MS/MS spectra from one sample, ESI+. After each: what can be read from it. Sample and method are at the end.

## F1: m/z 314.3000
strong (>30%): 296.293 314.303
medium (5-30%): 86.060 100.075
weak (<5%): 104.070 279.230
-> By mass alone: 100.075 C5H10NO+, 86.060 C4H8NO+. RT 10.1 min.

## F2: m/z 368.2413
strong (>30%): 88.075 [C4H10NO+]
medium (5-30%): 91.054 [C7H7+] 106.086 [C4H12NO2+] 189.977 211.898 217.843 307.261 327.077
-> Ion formula probably C20H34NO5+. (p = 0.61). RT 10.2 min.

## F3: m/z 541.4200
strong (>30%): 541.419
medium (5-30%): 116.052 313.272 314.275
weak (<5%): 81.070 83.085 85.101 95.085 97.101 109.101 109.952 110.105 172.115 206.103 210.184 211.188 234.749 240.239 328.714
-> By mass alone: 109.101 C8H13+, 95.085 C7H11+, 85.101 C6H13+, 83.085 C6H11+, 81.070 C6H9+. RT 10.1 min.

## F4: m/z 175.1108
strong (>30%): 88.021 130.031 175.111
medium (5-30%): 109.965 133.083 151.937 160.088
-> The ion is C12H15O+. This scan alone may not settle the call. RT 10.4 min.

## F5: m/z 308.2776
strong (>30%): 89.059 151.096 [C6H15O4+]
medium (5-30%): 81.070 [C6H9+] 85.101 [C6H13+] 95.085 [C7H11+] 107.070 [C4H11O3+] 117.054 [C5H9O3+] 121.101 [C9H13+] 133.085 179.054 220.120 248.114 276.109 291.252 [C16H35O4+ (loss of NH3)] 294.119
weak (<5%): 93.069 [C7H9+] 107.085 109.101 135.116 230.104 233.090 247.112
-> Tentatively 2-[2-(2-decoxyethoxy)ethoxy]ethanol, CCCCCCCCCCOCCOCCOCCO or a related isomer (C16H34O4, [M+NH4]+). Class: Organooxygen compounds. (p = 0.53). RT 10.3 min.
Candidates for C16H34O4 [M+NH4]+, with the chance of each: 2-[2-(2-decoxyethoxy)ethoxy]ethanol, CCCCCCCCCCOCCOCCOCCO 53%; 2-[2-[2-(8-methylnonoxy)ethoxy]ethoxy]ethanol, CC(C)CCCCCCCOCCOCCOCCO 11%; not listed 36%

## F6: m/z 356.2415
strong (>30%): 209.117 [C12H17O3+] 237.111 269.138 [C14H21O5+ (loss of C5H13N)] 325.200 [C18H29O5+ (loss of CH5N)]
medium (5-30%): 153.054 [C8H9O3+] 293.173 [C17H25O4+ (loss of C2H9NO)]
weak (<5%): 91.923 108.107 121.076 175.992 220.890
-> Ion formula probably C19H34NO5+. This ion alone may not settle the call. (p = 0.57). RT 10.1 min.

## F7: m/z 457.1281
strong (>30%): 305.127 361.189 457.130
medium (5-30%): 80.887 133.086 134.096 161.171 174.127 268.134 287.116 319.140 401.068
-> By mass alone: 174.127 C12H16N+, 134.096 C9H12N+, 133.086 C6H13O3+. RT 10.1 min.

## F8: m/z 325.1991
strong (>30%): 209.116 [C12H17O3+] 237.111 [C13H17O4+ (loss of C5H12O)]
medium (5-30%): 111.043 [C6H7O2+] 153.054 [C8H9O3+] 181.049 [C9H9O4+] 191.106 [C12H15O2+] 269.137 [C14H21O5+ (loss of C4H8)] 293.173 [C17H25O4+ (loss of CH4O)]
weak (<5%): 115.038 181.121 219.101 251.126 325.199 [C18H29O5+ (precursor)]
-> C18H29O5+; most likely C18H28O5 as [M+H]+. No structure assigned. (p = 0.84). RT 10.1 min.

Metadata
Source given for the study: environmental samples
Acquired on: Q Exactive
Study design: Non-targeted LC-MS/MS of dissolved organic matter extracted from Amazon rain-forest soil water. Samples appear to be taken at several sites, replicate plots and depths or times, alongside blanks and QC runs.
This injection: material: soil dissolved organic matter; method: C18 reverse phase, positive mode, Q Exactive; extract: solid phase extraction (PPL), methanol
Project: Soil DOM
